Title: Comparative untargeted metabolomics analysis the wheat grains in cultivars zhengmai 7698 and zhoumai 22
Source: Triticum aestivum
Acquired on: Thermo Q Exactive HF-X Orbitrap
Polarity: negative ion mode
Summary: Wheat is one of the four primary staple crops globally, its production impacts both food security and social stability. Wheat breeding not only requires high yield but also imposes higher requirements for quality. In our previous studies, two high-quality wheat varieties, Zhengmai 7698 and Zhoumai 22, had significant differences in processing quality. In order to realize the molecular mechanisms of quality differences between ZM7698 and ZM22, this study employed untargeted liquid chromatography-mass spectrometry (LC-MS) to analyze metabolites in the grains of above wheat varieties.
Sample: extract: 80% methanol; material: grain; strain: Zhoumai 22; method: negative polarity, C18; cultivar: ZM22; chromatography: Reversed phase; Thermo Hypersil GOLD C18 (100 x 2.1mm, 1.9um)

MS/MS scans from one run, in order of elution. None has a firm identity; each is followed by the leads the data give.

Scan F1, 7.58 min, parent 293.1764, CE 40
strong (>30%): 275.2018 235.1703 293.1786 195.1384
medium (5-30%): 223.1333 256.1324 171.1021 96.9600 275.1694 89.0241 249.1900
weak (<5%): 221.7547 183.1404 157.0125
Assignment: Best ion formula, uncertain: C17H25O4-. The call may need more than this one scan. The spectrum may be mixed.

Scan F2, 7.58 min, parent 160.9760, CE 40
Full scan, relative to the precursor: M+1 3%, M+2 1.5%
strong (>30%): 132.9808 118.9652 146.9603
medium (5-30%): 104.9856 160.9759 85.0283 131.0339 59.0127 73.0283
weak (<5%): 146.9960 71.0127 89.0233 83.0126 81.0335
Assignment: Losses from the precursor: CO to 132.9808, C2H2O to 118.9652. Formula: undetermined. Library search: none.

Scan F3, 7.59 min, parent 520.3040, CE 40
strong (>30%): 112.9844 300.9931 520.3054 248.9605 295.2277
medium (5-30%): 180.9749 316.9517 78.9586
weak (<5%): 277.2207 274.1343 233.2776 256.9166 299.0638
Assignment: Best ion formula, uncertain: C25H47NO8P-. Another ion of the same compound would help confirm this. Some main peaks are unassigned, so the spectrum may be mixed. The spectrum may be mixed.

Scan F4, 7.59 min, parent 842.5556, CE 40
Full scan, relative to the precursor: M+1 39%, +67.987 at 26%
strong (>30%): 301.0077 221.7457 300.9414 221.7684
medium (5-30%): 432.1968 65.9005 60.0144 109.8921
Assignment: Best ion formula, uncertain: C45H81NO11P-.

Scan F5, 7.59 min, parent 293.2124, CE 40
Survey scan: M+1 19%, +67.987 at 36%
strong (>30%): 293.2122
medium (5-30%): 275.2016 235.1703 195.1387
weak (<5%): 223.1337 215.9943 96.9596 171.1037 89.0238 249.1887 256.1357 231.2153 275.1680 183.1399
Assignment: Main product ions: 195.1387 C12H19O2-, 89.0238 C3H5O3-. Composition C18H29O3-; not identified further.

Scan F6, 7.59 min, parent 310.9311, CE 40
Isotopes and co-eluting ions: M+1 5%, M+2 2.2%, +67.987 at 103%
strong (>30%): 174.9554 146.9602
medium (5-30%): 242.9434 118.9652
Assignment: Likely inorganic or metal-containing ion.

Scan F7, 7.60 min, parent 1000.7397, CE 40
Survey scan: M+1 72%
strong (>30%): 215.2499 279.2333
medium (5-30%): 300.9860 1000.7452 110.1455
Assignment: Best ion formula, uncertain: C59H103NO9P-. A better scan would help confirm this.

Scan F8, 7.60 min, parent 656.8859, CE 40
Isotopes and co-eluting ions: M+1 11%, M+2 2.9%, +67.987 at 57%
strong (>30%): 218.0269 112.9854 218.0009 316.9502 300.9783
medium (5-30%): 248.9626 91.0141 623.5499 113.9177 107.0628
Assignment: Likely inorganic or metal-containing ion. A better scan would help confirm this.

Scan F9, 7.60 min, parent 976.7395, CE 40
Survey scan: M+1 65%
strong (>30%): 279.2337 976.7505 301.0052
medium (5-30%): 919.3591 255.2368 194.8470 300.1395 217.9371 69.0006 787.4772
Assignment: Best ion formula, uncertain: C57H103NO9P-. A better scan would help confirm this.

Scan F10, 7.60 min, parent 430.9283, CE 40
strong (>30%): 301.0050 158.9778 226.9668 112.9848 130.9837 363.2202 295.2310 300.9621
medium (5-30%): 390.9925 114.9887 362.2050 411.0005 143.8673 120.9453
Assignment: Likely inorganic or metal-containing ion. A better scan would help confirm this. The spectrum may be mixed.

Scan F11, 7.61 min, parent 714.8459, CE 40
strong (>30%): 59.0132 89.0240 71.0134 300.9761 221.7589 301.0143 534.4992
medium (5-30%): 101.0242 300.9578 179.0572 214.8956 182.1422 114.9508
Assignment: Formula: undetermined. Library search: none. The spectrum may be mixed.

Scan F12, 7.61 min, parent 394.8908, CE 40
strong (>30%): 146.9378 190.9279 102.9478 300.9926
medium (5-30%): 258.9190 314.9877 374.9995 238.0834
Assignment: Likely inorganic or metal-containing ion. The spectrum may be mixed.

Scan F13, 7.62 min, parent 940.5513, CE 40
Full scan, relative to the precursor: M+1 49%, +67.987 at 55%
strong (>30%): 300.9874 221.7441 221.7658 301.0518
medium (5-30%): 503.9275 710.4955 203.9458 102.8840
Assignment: Best ion formula, uncertain: C47H82F3NO12P-. Another ion of the same compound would help confirm this.

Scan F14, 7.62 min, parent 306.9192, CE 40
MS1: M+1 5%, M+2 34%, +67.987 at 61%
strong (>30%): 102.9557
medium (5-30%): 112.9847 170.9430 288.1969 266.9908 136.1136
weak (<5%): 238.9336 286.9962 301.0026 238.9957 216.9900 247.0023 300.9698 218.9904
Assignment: Likely salt cluster ion: C4H4O8ClNa4-. A better scan would help confirm this.

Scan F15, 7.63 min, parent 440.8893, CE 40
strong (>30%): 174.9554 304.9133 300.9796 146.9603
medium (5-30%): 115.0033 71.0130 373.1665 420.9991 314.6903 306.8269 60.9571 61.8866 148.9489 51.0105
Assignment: Formula: undetermined. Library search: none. The spectrum may be mixed.

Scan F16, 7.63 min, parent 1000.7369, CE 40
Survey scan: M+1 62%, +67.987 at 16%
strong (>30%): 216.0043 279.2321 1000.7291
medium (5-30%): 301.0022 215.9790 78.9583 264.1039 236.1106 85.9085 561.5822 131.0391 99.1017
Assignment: C59H103NO9P-; most likely C59H104NO9P as [M-H]-. No structure assigned.
Structure candidates for C59H104NO9P [M-H]-, most likely first: CCCCCC=CCC=CCC=CCC=CCCCC(=O)NCCOP(=O)(O)OCC(COC(=O)CCCCCCCCCCCCCCC)OC(=O)CCCCCCCC=CCC=CCCCCC 20% | CCCCCC=CCC=CCC=CCCCCC(=O)NCCOP(=O)(O)OCC(COC(=O)CCCCCCCC=CCC=CCCCCC)OC(=O)CCCCCCCC=CCCCCCCCC 6% | CCCCCC=CCC=CCC=CCCCCC(=O)NCCOP(=O)(O)OCC(COC(=O)CCCCCCCC=CCC=CCCCCC)OC(=O)CCCCCCCCCC=CCCCCCC 4% | CCCCCC=CCC=CCC=CCC=CCCCC(=O)NCCOP(=O)(O)OCC(COC(=O)CCCCCCCC=CCC=CCCCCC)OC(=O)CCCCCCCCCCCCCCC 4% | CCC=CCC=CCC=CCCCCCCCC(=O)NCCOP(=O)(O)OCC(COC(=O)CCCCCCCC=CCC=CCCCCC)OC(=O)CCCCC=CCCCCCCCCCCC 3% | none of these 63%

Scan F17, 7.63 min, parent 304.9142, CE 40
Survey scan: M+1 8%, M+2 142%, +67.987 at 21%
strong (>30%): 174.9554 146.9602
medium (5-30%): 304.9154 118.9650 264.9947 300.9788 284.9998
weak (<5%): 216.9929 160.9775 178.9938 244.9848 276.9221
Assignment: Likely inorganic or metal-containing ion.

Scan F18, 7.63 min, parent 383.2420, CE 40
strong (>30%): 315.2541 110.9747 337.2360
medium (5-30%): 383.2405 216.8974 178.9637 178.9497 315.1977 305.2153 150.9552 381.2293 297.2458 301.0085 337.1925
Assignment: Best ion formula, uncertain: C19H36NaO6-. Another ion of the same compound would help confirm this. The spectrum may be mixed.

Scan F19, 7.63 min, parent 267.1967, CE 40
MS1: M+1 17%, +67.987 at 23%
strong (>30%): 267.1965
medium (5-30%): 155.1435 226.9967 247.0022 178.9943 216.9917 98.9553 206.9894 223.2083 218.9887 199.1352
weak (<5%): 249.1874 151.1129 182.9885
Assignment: Best ion formula, uncertain: C16H27O3-.

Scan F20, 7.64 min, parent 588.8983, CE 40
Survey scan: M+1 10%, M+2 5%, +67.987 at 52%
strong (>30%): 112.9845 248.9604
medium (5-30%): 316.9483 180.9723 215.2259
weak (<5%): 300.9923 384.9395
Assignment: Likely inorganic or metal-containing ion.

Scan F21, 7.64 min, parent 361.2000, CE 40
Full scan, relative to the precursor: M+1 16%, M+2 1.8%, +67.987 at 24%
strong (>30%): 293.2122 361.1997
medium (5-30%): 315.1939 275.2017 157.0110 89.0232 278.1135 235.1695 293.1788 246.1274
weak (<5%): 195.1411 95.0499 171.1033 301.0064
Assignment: Composition C19H30NaO5-; not identified further. Another ion of the same compound would help confirm this.

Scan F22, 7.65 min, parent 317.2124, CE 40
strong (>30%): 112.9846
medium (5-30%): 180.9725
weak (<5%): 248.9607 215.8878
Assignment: Best ion formula, uncertain: C20H29O3-. Another ion of the same compound would help confirm this. Some main peaks are unassigned, so the spectrum may be mixed. The spectrum may be mixed.

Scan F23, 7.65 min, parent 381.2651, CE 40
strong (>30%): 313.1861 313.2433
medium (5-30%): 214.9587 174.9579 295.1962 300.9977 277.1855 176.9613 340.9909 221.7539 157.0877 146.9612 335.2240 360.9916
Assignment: Best ion formula, uncertain: C22H37O5-. A better scan would help confirm this. Some main peaks are unassigned, so the spectrum may be mixed. The spectrum may be mixed.

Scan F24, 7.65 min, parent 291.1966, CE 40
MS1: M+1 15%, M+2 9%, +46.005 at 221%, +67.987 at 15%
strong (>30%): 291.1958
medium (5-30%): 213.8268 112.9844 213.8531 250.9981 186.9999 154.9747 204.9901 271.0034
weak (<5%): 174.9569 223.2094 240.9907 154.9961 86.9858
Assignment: Best ion formula, uncertain: C18H27O3-. A better scan would help confirm this.

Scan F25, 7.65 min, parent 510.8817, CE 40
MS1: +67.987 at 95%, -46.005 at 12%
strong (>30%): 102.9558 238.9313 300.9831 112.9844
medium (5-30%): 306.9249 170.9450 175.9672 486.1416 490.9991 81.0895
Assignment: Likely inorganic or metal-containing ion.

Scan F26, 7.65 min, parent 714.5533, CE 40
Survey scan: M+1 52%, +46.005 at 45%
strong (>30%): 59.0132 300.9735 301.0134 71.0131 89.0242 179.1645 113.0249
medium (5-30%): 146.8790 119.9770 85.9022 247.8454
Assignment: Composition C40H76NO9-; not identified further. A better scan would help confirm this.

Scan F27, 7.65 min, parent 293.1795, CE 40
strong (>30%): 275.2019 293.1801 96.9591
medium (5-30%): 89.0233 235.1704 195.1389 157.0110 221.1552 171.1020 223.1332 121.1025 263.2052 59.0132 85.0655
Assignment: Best ion formula, uncertain: C14H29O4S-. The call may need more than this one scan. The spectrum may be mixed.

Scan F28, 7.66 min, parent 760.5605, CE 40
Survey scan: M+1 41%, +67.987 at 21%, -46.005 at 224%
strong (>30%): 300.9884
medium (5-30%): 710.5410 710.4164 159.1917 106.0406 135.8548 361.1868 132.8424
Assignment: Best ion formula, uncertain: C41H78NO11-. Another ion of the same compound would help confirm this.

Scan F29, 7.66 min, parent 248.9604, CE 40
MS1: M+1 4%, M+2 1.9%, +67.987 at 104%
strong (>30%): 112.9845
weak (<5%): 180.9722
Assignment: Likely salt cluster ion: C4O4F6Na-.
